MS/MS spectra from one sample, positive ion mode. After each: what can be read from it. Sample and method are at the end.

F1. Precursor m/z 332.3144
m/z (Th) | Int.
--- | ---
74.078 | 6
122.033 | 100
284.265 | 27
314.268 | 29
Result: Ion formula C19H42NO3+; adduct and structure open. This scan alone may not settle the call. Some main peaks are unassigned, so the spectrum may be mixed. Retention time: 17.2 min.

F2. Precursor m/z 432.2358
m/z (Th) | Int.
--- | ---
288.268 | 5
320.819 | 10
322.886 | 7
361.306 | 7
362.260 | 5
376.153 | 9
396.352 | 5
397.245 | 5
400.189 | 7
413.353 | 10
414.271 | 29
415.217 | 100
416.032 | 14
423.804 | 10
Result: Ion formula probably C24H34NO6+. This scan alone may not settle the call. Some main peaks are unassigned, so the spectrum may be mixed. Retention time: 18.0 min.

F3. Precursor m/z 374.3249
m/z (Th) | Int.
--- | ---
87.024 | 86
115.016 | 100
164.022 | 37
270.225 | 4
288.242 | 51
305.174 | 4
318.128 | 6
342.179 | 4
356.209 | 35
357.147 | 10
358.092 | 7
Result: Ion formula probably C21H44NO4+. This scan alone may not settle the call. Some main peaks are unassigned, so the spectrum may be mixed. Retention time: 17.1 min.

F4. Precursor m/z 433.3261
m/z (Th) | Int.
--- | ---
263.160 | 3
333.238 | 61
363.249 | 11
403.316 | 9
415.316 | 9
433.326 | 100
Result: Formula candidates: C25H46NaO4+ (score 0.29, explains 93%). Precursor loses H2O to 415.316, CH2O to 403.316. Retention time: 19.0 min.

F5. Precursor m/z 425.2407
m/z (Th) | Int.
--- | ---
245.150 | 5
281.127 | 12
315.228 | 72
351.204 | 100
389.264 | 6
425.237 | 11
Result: Formula candidates: C21H39NaO5P+ (score 0.18, explains 82%). Retention time: 18.0 min.

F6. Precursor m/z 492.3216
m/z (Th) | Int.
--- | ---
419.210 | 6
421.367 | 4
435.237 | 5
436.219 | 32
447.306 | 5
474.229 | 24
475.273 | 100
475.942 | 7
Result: Ion formula probably C28H47NO4P+. Another ion of the same compound would help confirm this. Some main peaks are unassigned, so the spectrum may be mixed. Retention time: 18.5 min.

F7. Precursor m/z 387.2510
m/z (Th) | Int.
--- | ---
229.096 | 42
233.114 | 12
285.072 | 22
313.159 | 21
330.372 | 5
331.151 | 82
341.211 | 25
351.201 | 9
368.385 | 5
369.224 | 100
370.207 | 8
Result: Ion formula probably C24H35O4+. This scan alone may not settle the call. Some main peaks are unassigned, so the spectrum may be mixed. Retention time: 18.9 min.

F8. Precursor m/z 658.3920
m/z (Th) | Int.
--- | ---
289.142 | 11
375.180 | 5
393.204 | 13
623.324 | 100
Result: Ion formula C37H56NO9+; adduct and structure open. This scan alone may not settle the call. Some main peaks are unassigned, so the spectrum may be mixed. Retention time: 18.6 min.

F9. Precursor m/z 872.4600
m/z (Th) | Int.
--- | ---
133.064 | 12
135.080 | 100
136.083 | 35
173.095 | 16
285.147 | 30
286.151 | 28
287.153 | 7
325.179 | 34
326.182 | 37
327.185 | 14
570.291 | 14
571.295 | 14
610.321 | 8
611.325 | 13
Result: Ion formula probably C54H64NO9+. The selected precursor is its M+2 isotope peak. Confidence 0.61. Retention time: 17.7 min.

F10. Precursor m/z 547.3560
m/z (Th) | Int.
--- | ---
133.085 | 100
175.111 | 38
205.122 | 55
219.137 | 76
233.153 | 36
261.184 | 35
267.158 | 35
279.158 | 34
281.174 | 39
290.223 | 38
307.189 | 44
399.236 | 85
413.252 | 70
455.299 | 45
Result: Formula candidates: C27H51N2O9+ (score 0.50, explains 95%). The first would be C27H47NO9 as [M+NH4]+. Low-mass fragments fit 133.085 C6H13O3+. Retention time: 18.0 min.

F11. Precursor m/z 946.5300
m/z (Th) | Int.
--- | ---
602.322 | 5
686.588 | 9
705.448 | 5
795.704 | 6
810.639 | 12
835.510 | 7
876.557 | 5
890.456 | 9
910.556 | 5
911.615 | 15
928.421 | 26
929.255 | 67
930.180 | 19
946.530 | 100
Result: Ion formula probably C47H80NO18+. This scan alone may not settle the call. Some main peaks are unassigned, so the spectrum may be mixed. Retention time: 18.6 min.

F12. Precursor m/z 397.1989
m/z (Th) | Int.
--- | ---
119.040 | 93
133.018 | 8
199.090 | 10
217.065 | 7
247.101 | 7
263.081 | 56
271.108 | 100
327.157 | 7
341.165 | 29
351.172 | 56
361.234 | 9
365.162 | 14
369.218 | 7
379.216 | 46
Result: Ion formula C24H29O5+; adduct and structure open. This scan alone may not settle the call. Some main peaks are unassigned, so the spectrum may be mixed. Retention time: 18.4 min.

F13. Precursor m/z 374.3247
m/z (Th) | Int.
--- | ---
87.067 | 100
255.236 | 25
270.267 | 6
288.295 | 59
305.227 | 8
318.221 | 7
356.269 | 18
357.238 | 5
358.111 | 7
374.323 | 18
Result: Ion formula probably C21H44NO4+. This scan alone may not settle the call. Retention time: 18.1 min.

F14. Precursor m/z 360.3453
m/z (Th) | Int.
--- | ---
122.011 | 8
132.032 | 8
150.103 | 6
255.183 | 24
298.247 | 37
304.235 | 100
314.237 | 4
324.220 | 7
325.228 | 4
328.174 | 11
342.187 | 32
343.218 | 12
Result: Ion formula probably C21H46NO3+. This scan alone may not settle the call. Some main peaks are unassigned, so the spectrum may be mixed. Retention time: 18.7 min.

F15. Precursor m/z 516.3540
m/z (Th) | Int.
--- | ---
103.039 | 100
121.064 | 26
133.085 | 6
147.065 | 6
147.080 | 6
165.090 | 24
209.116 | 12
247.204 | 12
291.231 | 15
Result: Formula candidates: C26H51N3O5P+ (score 0.09, explains 95%). Low-mass fragments fit 147.065 C6H11O4+, 133.085 C6H13O3+, 121.064 C8H9O+, 103.039 C4H7O3+. Retention time: 17.8 min.

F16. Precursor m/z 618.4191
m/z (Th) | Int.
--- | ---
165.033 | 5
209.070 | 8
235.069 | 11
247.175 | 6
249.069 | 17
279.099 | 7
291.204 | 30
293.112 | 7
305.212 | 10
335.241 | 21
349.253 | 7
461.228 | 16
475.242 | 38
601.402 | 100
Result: Ion formula probably C32H60NO10+. This scan alone may not settle the call. Retention time: 17.2 min.

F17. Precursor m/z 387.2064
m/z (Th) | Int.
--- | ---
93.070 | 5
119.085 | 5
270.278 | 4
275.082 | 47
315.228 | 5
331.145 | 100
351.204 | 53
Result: Ion C24H32ClO2+, likely [M+H]+ of C24H31ClO2; structure open. Confidence 0.74. Retention time: 17.3 min.
Chance of each structure for C24H31ClO2 [M+H]+: CC(C)(C)C1=CC(=C2C=C(C(C)(C)C)C(=O)C(C(C)(C)C)=C2)C=C(Cl)C1=O (45%); other (55%)

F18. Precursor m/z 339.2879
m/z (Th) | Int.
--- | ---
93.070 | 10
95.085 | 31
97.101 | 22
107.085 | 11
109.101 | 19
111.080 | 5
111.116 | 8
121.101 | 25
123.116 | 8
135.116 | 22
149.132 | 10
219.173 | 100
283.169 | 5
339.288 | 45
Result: Ion formula C21H39O3+; adduct and structure open. Confidence 1.00. Retention time: 18.2 min.

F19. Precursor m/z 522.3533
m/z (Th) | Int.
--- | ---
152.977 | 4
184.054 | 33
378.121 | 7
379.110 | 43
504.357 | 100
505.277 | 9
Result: Ion formula probably C26H53NO7P+. This scan alone may not settle the call. Some main peaks are unassigned, so the spectrum may be mixed. Retention time: 18.5 min.

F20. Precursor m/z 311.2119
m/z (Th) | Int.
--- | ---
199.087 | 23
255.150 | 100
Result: Ion C18H32O2P+, likely [M+H]+ of C18H31O2P; structure open. Confidence 0.79. Retention time: 17.2 min.
Chance of each structure for C18H31O2P [M+H]+: CC(C)(C)c1cc(C(C)(C)C)c(OPO)c(C(C)(C)C)c1 (in silico) (15%); other (85%)

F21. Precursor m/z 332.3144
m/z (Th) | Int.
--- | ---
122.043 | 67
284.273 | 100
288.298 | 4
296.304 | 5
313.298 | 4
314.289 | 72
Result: Ion formula probably C19H42NO3+. This scan alone may not settle the call. Retention time: 18.2 min.

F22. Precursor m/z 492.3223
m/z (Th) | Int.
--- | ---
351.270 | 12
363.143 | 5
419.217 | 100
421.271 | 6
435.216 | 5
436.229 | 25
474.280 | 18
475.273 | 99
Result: Ion formula probably C28H47NO4P+. This scan alone may not settle the call. Some main peaks are unassigned, so the spectrum may be mixed. Retention time: 17.5 min.

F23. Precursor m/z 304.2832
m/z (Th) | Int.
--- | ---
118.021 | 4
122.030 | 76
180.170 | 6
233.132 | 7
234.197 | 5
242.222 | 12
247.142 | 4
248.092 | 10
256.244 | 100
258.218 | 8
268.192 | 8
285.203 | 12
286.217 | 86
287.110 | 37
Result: Ion formula probably C17H38NO3+. This scan alone may not settle the call. Some main peaks are unassigned, so the spectrum may be mixed. Retention time: 18.0 min.

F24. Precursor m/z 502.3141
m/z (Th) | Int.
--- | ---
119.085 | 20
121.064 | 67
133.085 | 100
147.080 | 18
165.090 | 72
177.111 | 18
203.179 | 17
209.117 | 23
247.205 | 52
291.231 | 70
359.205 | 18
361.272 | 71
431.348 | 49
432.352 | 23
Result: Formula candidates: C29H44NO6+ (score 0.80, explains 82%). Low-mass fragments fit 133.085 C6H13O3+, 121.064 C8H9O+, 119.085 C9H11+. Retention time: 17.8 min.

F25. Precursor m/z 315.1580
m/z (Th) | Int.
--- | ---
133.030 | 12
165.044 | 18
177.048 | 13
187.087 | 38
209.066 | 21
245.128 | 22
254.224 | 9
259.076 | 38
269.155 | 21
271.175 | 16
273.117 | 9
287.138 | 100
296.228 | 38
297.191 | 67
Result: Ion formula probably C19H23O4+. This scan alone may not settle the call. Retention time: 17.5 min.

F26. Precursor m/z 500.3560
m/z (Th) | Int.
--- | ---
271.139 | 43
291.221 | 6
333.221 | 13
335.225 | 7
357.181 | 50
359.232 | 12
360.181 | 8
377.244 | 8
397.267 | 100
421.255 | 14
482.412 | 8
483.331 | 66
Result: Ion formula C27H50NO7+; adduct and structure open. This scan alone may not settle the call. Retention time: 17.1 min.

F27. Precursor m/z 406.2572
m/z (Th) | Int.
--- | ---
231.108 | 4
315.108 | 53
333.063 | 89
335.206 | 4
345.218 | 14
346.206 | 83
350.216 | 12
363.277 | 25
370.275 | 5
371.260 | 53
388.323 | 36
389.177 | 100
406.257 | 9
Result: Ion formula probably C23H36NO5+. This scan alone may not settle the call. Some main peaks are unassigned, so the spectrum may be mixed. Retention time: 17.6 min.

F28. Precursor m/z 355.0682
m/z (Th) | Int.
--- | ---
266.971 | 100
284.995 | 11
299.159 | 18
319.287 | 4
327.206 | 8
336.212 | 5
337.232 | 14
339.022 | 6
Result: Likely siloxane background ion. This scan alone may not settle the call. Confidence 0.93. Retention time: 18.3 min.

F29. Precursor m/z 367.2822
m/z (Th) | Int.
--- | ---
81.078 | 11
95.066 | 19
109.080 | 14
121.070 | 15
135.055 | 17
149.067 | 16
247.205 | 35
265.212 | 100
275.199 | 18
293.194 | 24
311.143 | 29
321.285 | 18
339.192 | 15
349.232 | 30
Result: Ion formula probably C22H39O4+. Some main peaks are unassigned, so the spectrum may be mixed. Retention time: 18.7 min.

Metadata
Organism: Homo sapiens
Instrument: LTQ Orbitrap Velos
Preparation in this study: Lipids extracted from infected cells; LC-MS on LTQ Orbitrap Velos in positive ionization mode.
Material: cells
Method: lipidomics, positive ionization, LTQ Orbitrap Velos
Time: 72 h post-infection
Treatment: icSARS-CoV delta ORF6 mutant infection
Strain: 2B4
Dose: MOI 5
Data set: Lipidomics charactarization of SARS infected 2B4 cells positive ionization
